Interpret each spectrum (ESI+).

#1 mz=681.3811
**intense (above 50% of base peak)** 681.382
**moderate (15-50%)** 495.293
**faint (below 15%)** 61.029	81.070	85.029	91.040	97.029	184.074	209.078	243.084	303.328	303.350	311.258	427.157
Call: Low-mass fragments fit 97.029 C5H5O2+, 91.040 C3H7O3+. RT = 738 s

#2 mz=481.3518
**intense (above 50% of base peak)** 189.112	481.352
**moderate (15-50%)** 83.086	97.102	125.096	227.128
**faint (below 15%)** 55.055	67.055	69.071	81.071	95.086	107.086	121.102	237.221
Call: Best ion formula, uncertain: C28H49O6+. (p = 0.81). RT = 740 s.
Assigned peaks: m/z 55.055 C4H7+ | m/z 67.055 C5H7+ | m/z 69.071 C5H9+ | m/z 81.071 C6H9+ | m/z 83.086 C6H11+ | m/z 95.086 C7H11+ | m/z 97.102 C7H13+ | m/z 107.086 C8H11+ | m/z 121.102 C9H13+ | m/z 125.096 C8H13O+ | m/z 189.112 C9H17O4+ | m/z 227.128 C12H19O4+ | m/z 237.221 C16H29O+ | m/z 481.352 C28H49O6+ precursor

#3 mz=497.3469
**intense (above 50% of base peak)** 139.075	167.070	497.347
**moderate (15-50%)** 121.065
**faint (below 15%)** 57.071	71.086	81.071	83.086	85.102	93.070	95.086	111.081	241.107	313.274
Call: Best ion formula, uncertain: C28H49O7+. This scan alone may not settle the call. (p = 0.80). RT = 742 s.
Assigned peaks: m/z 57.071 C4H9+ | m/z 71.086 C5H11+ | m/z 81.071 C6H9+ | m/z 83.086 C6H11+ | m/z 85.102 C6H13+ | m/z 93.070 C7H9+ | m/z 95.086 C7H11+ | m/z 111.081 C7H11O+ | m/z 121.065 C8H9O+ | m/z 139.075 C8H11O2+ | m/z 167.070 C9H11O3+ | m/z 241.107 C12H17O5+ | m/z 313.274 C19H37O3+ | m/z 497.347 C28H49O7+ precursor

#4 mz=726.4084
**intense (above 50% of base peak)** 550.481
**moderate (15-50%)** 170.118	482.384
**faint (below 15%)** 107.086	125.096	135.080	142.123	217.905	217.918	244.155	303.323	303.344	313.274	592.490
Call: Low-mass fragments fit 170.118 C9H16NO2+, 125.096 C8H13O+. RT = 743 s

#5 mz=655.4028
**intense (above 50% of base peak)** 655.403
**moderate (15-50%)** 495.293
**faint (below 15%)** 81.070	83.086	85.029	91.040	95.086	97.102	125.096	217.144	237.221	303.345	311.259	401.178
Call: Low-mass fragments fit 125.096 C8H13O+, 97.102 C7H13+, 95.086 C7H11+, 91.040 C3H7O3+, 85.029 C4H5O2+, 83.086 C6H11+, 81.070 C6H9+. RT = 743 s

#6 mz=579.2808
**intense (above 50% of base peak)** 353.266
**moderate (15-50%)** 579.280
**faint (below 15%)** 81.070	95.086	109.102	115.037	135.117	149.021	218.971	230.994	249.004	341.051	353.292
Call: Likely the lipid SQMG 16:0 (C25H48O11S, [M+Na]+). (p = 0.85). RT = 745 s.
Assigned peaks: m/z 353.266 C19H38NaO4+ | m/z 579.280 C25H48NaO11S+ precursor

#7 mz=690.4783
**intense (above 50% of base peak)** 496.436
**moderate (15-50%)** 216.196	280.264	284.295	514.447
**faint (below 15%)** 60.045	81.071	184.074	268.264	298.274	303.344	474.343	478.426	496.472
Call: Best ion formula, uncertain: C36H68NO11+. (p = 0.51). RT = 749 s.
Assigned peaks: m/z 81.071 C6H9+ | m/z 184.074 C9H12O4+• | m/z 216.196 C12H26NO2+ | m/z 268.264 C17H34NO+ | m/z 280.264 C18H34NO+ | m/z 284.295 C18H38NO+ | m/z 474.343 C25H48NO7+ | m/z 478.426 C30H56NO3+ | m/z 496.436 C30H58NO4+ | m/z 496.472 C31H62NO3+ | m/z 514.447 C30H60NO5+

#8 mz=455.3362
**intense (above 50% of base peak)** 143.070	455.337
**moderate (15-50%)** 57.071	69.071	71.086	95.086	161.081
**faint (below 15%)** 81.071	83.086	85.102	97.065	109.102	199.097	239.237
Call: Formula candidates: C26H47O6+ (score 0.84, explains 100%). The first would be C26H46O6 as [M+H]+. Assuming C26H47O6+: fragments: 239.237 C16H31O+, 199.097 C10H15O4+, 161.081 C7H13O4+, 143.070 C7H11O3+, 109.102 C8H13+, 97.065 C6H9O+, 95.086 C7H11+, 85.102 C6H13+, 83.086 C6H11+, 81.071 C6H9+, 71.086 C5H11+, 69.071 C5H9+, 57.071 C4H9+. RT = 750 s

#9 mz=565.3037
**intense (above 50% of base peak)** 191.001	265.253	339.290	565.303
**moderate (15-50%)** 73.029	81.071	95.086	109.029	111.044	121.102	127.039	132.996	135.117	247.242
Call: Formula candidates: C27H49O10S+ (score 0.69, explains 96%). The first would be C27H48O10S as [M+H]+. Assuming C27H49O10S+: peaks explained: 339.290 C21H39O3+, 265.253 C18H33O+, 247.242 C18H31+, 191.001 C6H7O5S+, 135.117 C10H15+, 132.996 C4H5O3S+, 127.039 C6H7O3+, 121.102 C9H13+, 111.044 C6H7O2+, 109.029 C6H5O2+, 95.086 C7H11+, 81.071 C6H9+, 73.029 C3H5O2+. RT = 754 s

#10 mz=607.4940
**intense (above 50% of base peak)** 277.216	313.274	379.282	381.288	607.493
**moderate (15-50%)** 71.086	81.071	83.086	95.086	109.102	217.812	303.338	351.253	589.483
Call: Best ion formula, uncertain: C37H67O6+. (p = 0.85). RT = 758 s.
Assigned peaks: m/z 71.086 C5H11+ | m/z 81.071 C6H9+ | m/z 83.086 C6H11+ | m/z 95.086 C7H11+ | m/z 109.102 C8H13+ | m/z 277.216 C18H29O2+ | m/z 313.274 C19H37O3+ | m/z 351.253 C21H35O4+ | m/z 589.483 C37H65O5+ | m/z 607.493 C37H67O6+ precursor

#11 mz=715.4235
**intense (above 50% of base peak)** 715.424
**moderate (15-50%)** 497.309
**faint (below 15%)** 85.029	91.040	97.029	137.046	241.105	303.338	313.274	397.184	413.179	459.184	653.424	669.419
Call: Mass differences fit CH2O2 to 669.419. Low-mass fragments fit 137.046 C5H5N4O+, 97.029 C5H5O2+, 91.040 C3H7O3+, 85.029 C4H5O2+. Formula candidates: C33H59N6O11+ (score 0.14, explains 95%); C35H64NaO13+ (score 0.13, explains 90%). RT = 758 s

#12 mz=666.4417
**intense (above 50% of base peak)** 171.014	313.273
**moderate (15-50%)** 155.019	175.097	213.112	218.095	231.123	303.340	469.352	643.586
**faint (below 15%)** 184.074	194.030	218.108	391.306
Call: Unassigned. RT = 759 s

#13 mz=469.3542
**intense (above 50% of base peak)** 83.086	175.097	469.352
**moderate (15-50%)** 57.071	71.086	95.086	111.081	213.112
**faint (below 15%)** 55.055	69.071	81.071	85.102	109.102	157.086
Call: Best ion formula, uncertain: C27H49O6+. (p = 0.88). RT = 759 s.
Assigned peaks: m/z 55.055 C4H7+ | m/z 57.071 C4H9+ | m/z 69.071 C5H9+ | m/z 71.086 C5H11+ | m/z 81.071 C6H9+ | m/z 83.086 C6H11+ | m/z 85.102 C6H13+ | m/z 95.086 C7H11+ | m/z 109.102 C8H13+ | m/z 111.081 C7H11O+ | m/z 157.086 C8H13O3+ | m/z 175.097 C8H15O4+ | m/z 213.112 C11H17O4+ | m/z 469.352 C27H49O6+ precursor

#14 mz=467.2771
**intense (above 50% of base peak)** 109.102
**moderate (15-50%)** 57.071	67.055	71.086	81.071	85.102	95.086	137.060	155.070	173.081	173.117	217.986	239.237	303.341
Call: Formula candidates: C22H44O8P+ (score 0.69, explains 90%); C27H40NaO5+ (score 0.09, explains 90%). The first would be C22H43O8P as [M+H]+. Assuming C22H44O8P+: main product ions: 239.237 C16H31O+, 173.117 C9H17O3+, 173.081 C8H13O4+, 155.070 C8H11O3+, 137.060 C8H9O2+, 109.102 C8H13+, 95.086 C7H11+, 85.102 C6H13+, 81.071 C6H9+, 71.086 C5H11+, 67.055 C5H7+, 57.071 C4H9+. RT = 759 s

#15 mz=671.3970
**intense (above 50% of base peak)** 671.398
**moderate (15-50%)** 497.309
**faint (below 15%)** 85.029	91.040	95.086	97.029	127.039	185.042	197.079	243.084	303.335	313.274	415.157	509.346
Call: Low-mass fragments fit 127.039 C6H7O3+, 97.029 C5H5O2+, 95.086 C7H11+, 91.040 C3H7O3+, 85.029 C4H5O2+. RT = 760 s

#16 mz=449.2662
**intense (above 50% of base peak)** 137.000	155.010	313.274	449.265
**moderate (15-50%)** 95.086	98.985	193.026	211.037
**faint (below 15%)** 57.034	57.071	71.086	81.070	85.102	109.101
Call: Low-mass fragments fit 109.101 C8H13+, 95.086 C7H11+, 85.102 C6H13+, 81.070 C6H9+, 71.086 C5H11+, 57.071 C4H9+, 57.034 C3H5O+. Formula candidates: C22H42O7P+ (score 0.45, explains 89%). RT = 760 s

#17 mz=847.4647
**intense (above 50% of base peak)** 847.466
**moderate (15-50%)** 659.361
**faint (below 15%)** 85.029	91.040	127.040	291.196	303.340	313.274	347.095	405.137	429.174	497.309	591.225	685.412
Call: Mass differences fit C6H10O5 to 685.412. Low-mass fragments fit 127.040 C6H7O3+, 91.040 C3H7O3+, 85.029 C4H5O2+. RT = 762 s

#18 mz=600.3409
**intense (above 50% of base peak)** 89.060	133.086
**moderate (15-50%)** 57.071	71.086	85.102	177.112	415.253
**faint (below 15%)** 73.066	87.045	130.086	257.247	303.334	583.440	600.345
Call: Best ion formula, uncertain: C27H54NO11S+. This ion alone may not settle the call. (p = 0.72). RT = 762 s.
Assigned peaks: m/z 57.071 C4H9+ | m/z 71.086 C5H11+ | m/z 73.066 C4H9O+ | m/z 85.102 C6H13+ | m/z 87.045 C4H7O2+ | m/z 89.060 C4H9O2+ | m/z 133.086 C6H13O3+ | m/z 177.112 C8H17O4+ | m/z 257.247 C16H33O2+ | m/z 600.345 C27H54NO11S+ precursor

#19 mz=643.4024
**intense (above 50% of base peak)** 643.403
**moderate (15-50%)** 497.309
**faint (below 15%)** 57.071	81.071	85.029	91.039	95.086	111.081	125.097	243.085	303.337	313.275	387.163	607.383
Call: Low-mass fragments fit 125.097 C8H13O+, 111.081 C7H11O+, 95.086 C7H11+, 91.039 C3H7O3+, 85.029 C4H5O2+, 81.071 C6H9+, 57.071 C4H9+. Formula candidates: C32H60NaO11+ (score 0.18, explains 87%). RT = 763 s

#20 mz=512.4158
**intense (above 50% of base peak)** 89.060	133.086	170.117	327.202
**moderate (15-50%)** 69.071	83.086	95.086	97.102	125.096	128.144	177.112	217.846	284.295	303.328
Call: Best ion formula, uncertain: C26H58NO8+. (p = 0.62). RT = 764 s.
Assigned peaks: m/z 69.071 C5H9+ | m/z 83.086 C6H11+ | m/z 89.060 C4H9O2+ | m/z 95.086 C7H11+ | m/z 97.102 C7H13+ | m/z 125.096 C8H13O+ | m/z 133.086 C6H13O3+ | m/z 170.117 C9H16NO2+ | m/z 177.112 C8H17O4+ | m/z 327.202 C14H31O8+

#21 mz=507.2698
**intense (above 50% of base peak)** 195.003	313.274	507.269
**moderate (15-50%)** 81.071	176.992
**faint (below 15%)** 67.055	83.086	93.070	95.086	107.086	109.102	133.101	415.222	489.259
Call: Likely the lipid LPG 16:0 (C22H45O9P, [M+Na]+). (p = 0.88). RT = 764 s.
Assigned peaks: m/z 67.055 C5H7+ | m/z 81.071 C6H9+ | m/z 83.086 C6H11+ | m/z 93.070 C7H9+ | m/z 95.086 C7H11+ | m/z 107.086 C8H11+ | m/z 109.102 C8H13+ | m/z 133.101 C10H13+ | m/z 176.992 C3H7NaO5P+ | m/z 195.003 C3H9NaO6P+ | m/z 313.274 C19H37O3+ | m/z 415.222 C19H37NaO6P+ | m/z 489.259 C22H43NaO8P+ | m/z 507.269 C22H45NaO9P+ precursor

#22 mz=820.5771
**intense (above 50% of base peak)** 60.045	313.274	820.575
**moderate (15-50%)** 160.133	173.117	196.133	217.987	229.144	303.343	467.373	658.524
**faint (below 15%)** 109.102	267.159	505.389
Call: Mass differences fit C6H10O5 to 658.524. Low-mass fragments fit 109.102 C8H13+, 60.045 C2H6NO+. RT = 766 s

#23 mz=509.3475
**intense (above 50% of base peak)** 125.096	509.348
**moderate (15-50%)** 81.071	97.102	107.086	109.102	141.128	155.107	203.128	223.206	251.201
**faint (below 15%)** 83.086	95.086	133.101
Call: Best ion formula, uncertain: C29H49O7+. (p = 0.61). RT = 769 s.
Assigned peaks: m/z 81.071 C6H9+ | m/z 83.086 C6H11+ | m/z 95.086 C7H11+ | m/z 97.102 C7H13+ | m/z 107.086 C8H11+ | m/z 109.102 C8H13+ | m/z 125.096 C8H13O+ | m/z 133.101 C10H13+ | m/z 141.128 C9H17O+ | m/z 155.107 C9H15O2+ | m/z 203.128 C10H19O4+ | m/z 223.206 C15H27O+ | m/z 251.201 C16H27O2+ | m/z 509.348 C29H49O7+ precursor

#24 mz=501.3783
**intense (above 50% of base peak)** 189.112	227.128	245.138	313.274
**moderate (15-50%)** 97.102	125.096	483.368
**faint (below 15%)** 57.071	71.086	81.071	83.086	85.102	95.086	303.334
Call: Best ion formula, uncertain: C28H53O7+. RT = 770 s.
Assigned peaks: m/z 57.071 C4H9+ | m/z 71.086 C5H11+ | m/z 81.071 C6H9+ | m/z 83.086 C6H11+ | m/z 85.102 C6H13+ | m/z 95.086 C7H11+ | m/z 97.102 C7H13+ | m/z 125.096 C8H13O+ | m/z 189.112 C9H17O4+ | m/z 227.128 C12H19O4+ | m/z 245.138 C12H21O5+ | m/z 313.274 C19H37O3+ | m/z 483.368 C28H51O6+

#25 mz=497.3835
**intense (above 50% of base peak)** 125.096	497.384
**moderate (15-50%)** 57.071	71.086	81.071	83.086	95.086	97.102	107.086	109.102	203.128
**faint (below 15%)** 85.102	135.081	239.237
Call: Best ion formula, uncertain: C29H53O6+. (p = 0.80). RT = 773 s.
Assigned peaks: m/z 57.071 C4H9+ | m/z 71.086 C5H11+ | m/z 81.071 C6H9+ | m/z 83.086 C6H11+ | m/z 85.102 C6H13+ | m/z 95.086 C7H11+ | m/z 97.102 C7H13+ | m/z 107.086 C8H11+ | m/z 109.102 C8H13+ | m/z 125.096 C8H13O+ | m/z 135.081 C9H11O+ | m/z 203.128 C10H19O4+ | m/z 239.237 C16H31O+ | m/z 497.384 C29H53O6+ precursor

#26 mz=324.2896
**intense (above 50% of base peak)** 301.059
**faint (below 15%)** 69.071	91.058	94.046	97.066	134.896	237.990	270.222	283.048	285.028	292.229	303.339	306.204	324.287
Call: Best ion formula, uncertain: C20H38NO2+. Much of the strong signal is not assigned to this ion. RT = 775 s

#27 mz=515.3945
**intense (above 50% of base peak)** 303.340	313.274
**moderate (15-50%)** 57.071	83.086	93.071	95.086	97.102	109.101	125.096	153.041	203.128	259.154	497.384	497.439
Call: Best ion formula, uncertain: C29H55O7+. (p = 0.63). RT = 775 s.
Assigned peaks: m/z 57.071 C4H9+ | m/z 83.086 C6H11+ | m/z 93.071 C7H9+ | m/z 95.086 C7H11+ | m/z 97.102 C7H13+ | m/z 109.101 C8H13+ | m/z 125.096 C8H13O+ | m/z 153.041 C4H9O6+ | m/z 203.128 C10H19O4+ | m/z 259.154 C13H23O5+ | m/z 313.274 C19H37O3+ | m/z 497.384 C29H53O6+

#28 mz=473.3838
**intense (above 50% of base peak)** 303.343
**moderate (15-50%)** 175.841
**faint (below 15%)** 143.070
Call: Best ion formula, uncertain: C27H53O6+. This ion alone may not settle the call. RT = 775 s

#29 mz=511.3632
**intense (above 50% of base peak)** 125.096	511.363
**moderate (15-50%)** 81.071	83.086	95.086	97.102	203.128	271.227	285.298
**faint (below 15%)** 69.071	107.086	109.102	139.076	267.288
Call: Low-mass fragments fit 125.096 C8H13O+, 109.102 C8H13+, 107.086 C8H11+, 97.102 C7H13+, 95.086 C7H11+, 83.086 C6H11+, 81.071 C6H9+, 69.071 C5H9+. RT = 778 s

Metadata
Listed for the study as a whole: Synechococcus, environmental samples
Instrument: Orbitrap QExactive HF
Preparation in this study: Solid-phase extracted DOM and algal extracts, reversed-phase LC, Orbitrap Q Exactive HF, positive mode MS2.
Sample: material: algal extract
Project: DOM Interlab-LCMS 2021 - lab15
MassIVE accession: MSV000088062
